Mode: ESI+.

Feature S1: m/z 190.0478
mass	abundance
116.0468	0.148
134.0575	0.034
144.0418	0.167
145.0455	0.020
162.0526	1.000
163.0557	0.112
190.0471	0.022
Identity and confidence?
Losses from the precursor: CO to 162.0526, CH2O2 to 144.0418, C2H2O3 to 116.0468. Eluted at 1.0 min.

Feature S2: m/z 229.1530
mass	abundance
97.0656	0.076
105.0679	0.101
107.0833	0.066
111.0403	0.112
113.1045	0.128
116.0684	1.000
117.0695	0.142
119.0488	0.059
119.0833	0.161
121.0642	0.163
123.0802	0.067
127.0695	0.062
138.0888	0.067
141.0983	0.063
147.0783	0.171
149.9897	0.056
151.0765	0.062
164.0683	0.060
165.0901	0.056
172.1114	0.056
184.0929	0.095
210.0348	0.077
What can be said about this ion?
Tentative composition C11H21N2O3+. A better scan would help confirm this. Some main peaks are unassigned, so the spectrum may be mixed. Eluted at 1.1 min.

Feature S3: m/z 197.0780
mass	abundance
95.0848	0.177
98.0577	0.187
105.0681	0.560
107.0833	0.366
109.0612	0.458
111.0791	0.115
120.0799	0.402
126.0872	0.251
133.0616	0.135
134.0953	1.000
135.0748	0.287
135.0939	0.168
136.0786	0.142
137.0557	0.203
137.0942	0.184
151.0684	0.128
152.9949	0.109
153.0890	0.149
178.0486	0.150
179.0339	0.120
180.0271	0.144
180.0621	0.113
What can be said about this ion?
Losses from the precursor: CO2 to 153.0890, CH2O2 + H2O to 133.0616. Fragments with one fitting formula: 120.0799 C8H10N+, 95.0848 C7H11+. Commonly read as 120.0799 (phenylalanine immonium), though other structures fit. Eluted at 1.1 min.

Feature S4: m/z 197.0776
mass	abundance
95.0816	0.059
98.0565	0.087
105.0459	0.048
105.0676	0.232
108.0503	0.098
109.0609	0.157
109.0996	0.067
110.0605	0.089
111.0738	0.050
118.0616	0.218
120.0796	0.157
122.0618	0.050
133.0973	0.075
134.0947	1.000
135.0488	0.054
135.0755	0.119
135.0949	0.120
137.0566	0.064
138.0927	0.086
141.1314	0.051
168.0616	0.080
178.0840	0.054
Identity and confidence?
Unknown. Eluted at 1.1 min.

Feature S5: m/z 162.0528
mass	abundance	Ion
104.0620	0.024
115.0472	0.019
116.0470	0.292	C6H7NNa+ (CH2O2 lost)
117.0499	0.074
117.0684	0.032
120.0431	0.099
134.0580	0.115	C6H9NNaO+ (CO lost)
135.0797	0.057
143.0587	0.031
144.0417	0.144	C7H7NNaO+ (H2O lost)
145.0392	0.043
148.1029	0.023
151.0401	0.022
160.0768	0.021
162.0525	1.000	precursor
Annotation?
Ion C7H9NNaO2+, likely [M+Na]+ of C7H9NO2; structure open. A better scan would help confirm this. Eluted at 1.1 min.
Candidates for C7H9NO2 [M+Na]+, with the chance of each: 0.17 Ethyl 1H-pyrrole-2-carboxylate, CCOC(=O)c1ccc[nH]1; 0.03 N-ethyl-2-Furancarboxamide, CCNC(=O)c1ccco1; 0.80 not listed

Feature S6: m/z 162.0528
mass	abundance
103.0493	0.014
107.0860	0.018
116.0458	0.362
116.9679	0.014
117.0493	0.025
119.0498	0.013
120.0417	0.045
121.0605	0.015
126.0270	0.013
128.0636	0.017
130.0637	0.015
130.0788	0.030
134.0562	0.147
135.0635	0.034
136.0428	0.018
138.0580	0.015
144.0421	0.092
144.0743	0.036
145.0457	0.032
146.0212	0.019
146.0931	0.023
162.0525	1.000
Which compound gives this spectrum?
The ion is C7H9NNaO2+. A better scan would help confirm this. Eluted at 1.1 min.

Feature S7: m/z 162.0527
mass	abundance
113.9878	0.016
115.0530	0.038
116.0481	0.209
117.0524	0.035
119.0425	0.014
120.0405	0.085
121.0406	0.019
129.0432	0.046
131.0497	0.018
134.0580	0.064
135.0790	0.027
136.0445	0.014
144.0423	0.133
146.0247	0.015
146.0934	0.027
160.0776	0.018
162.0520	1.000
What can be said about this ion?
The ion is C7H9NNaO2+. A better scan would help confirm this. Eluted at 1.2 min.

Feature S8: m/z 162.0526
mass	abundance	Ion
103.0527	0.012
105.0322	0.008
116.0465	0.373	C6H7NNa+ (CH2O2 lost)
117.0510	0.035
119.0851	0.009
120.0419	0.043	C5H7NNaO+ (C2H2O lost)
121.0428	0.015
129.0432	0.013
134.0576	0.048	C6H9NNaO+ (CO lost)
142.0779	0.008
144.0423	0.200	C7H7NNaO+ (H2O lost)
145.0449	0.012
157.9493	0.008
162.0529	1.000	precursor
Best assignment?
Ion C7H9NNaO2+, likely [M+Na]+ of C7H9NO2; structure open. A better scan would help confirm this. Eluted at 1.3 min.
Candidates for C7H9NO2 [M+Na]+, with the chance of each: 0.08 anilinomethanediol, OC(O)Nc1ccccc1; 0.03 2-pyridin-2-ylethane-1,1-diol, OC(O)Cc1ccccn1; 0.89 not listed

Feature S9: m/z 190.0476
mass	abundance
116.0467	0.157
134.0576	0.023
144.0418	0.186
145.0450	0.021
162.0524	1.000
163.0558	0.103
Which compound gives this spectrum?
Candidate ion formulas, none certain: C8H9NNaO3+ 0.08. Losses from the precursor: CO to 162.0524, CH2O2 to 144.0418, C2H2O3 to 116.0467. Eluted at 1.3 min.

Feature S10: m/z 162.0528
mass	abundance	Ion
101.0358	0.007
111.0656	0.012
111.9689	0.010
116.0469	0.278	C6H7NNa+ (CH2O2 lost)
116.9667	0.009
117.0296	0.013
117.0526	0.038
118.0661	0.009
120.0415	0.028	C5H7NNaO+ (C2H2O lost)
121.0589	0.008
121.0812	0.009
122.0782	0.013
131.0424	0.008
131.0712	0.009
134.0574	0.083	C6H9NNaO+ (CO lost)
144.0412	0.138	C7H7NNaO+ (H2O lost)
145.0483	0.019
146.0179	0.014
146.0966	0.018
147.0239	0.009
147.0692	0.010
162.0527	1.000	precursor
What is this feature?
Ion C7H9NNaO2+, likely [M+Na]+ of C7H9NO2; structure open. A better scan would help confirm this. Eluted at 1.3 min.
Candidates for C7H9NO2 [M+Na]+, with the chance of each: 0.08 anilinomethanediol, OC(O)Nc1ccccc1; 0.03 2-pyridin-2-ylethane-1,1-diol, OC(O)Cc1ccccn1; 0.89 not listed

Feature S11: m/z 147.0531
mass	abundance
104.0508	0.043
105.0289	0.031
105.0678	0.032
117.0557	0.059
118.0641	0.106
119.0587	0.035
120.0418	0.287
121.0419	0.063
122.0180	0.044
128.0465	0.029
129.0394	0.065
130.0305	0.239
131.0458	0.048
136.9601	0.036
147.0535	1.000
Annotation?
Tentative composition C6H8N2NaO+. A better scan would help confirm this. Eluted at 1.4 min.

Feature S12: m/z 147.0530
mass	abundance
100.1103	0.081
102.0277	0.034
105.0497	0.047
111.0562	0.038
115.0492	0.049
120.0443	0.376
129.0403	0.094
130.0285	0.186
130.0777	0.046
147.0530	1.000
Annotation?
Tentative composition C6H8N2NaO+. A better scan would help confirm this. Eluted at 1.4 min.

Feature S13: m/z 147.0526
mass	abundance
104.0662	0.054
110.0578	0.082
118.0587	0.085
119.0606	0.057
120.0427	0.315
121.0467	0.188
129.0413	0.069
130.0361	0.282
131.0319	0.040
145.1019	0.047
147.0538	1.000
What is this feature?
Tentative composition C6H8N2NaO+. A better scan would help confirm this. Eluted at 1.4 min.

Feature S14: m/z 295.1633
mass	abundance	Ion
103.0561	0.029
107.0863	0.042	C8H11+ (C7H12N2O4 lost)
119.0473	0.155
120.0522	0.042
120.0765	0.043
136.0720	1.000
137.0752	0.105
145.0497	0.039
146.0622	0.033
159.0813	0.048	C11H11O+ (C4H12N2O3 lost)
161.0945	0.036
171.0821	0.033
179.1052	0.029
184.1114	0.029
191.0732	0.033
221.0845	0.037
231.1108	0.031
235.0677	0.041
235.0913	0.037
266.1333	0.034
279.1177	0.033
293.1043	0.049
Annotation?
Ion C15H23N2O4+, likely [M+H]+ of C15H22N2O4; structure open. A better scan would help confirm this. Eluted at 1.5 min.

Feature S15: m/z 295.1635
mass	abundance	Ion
116.0664	0.037
118.0621	0.037
119.0478	0.135
120.0758	0.044
133.1007	0.040
136.0731	1.000
137.0784	0.112
138.0892	0.055
145.0982	0.037
151.0770	0.044
182.0083	0.046
185.0524	0.043
194.0432	0.037
203.0551	0.037
206.0592	0.039
207.1135	0.051	C11H15N2O2+ (C4H8O2 lost)
225.0946	0.043
233.0511	0.049
258.1534	0.078
278.1392	0.051	C15H20NO4+ (NH3 lost)
279.0606	0.045
279.1376	0.039
Best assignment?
Tentative composition C15H23N2O4+. Eluted at 1.6 min.

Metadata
Organism: Atta texana
Instrument: maXis
Method: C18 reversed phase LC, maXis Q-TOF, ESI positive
Extract: dichloromethane-methanol (2:1)
Material: fungus garden
Setting: fungus garden layer A
Data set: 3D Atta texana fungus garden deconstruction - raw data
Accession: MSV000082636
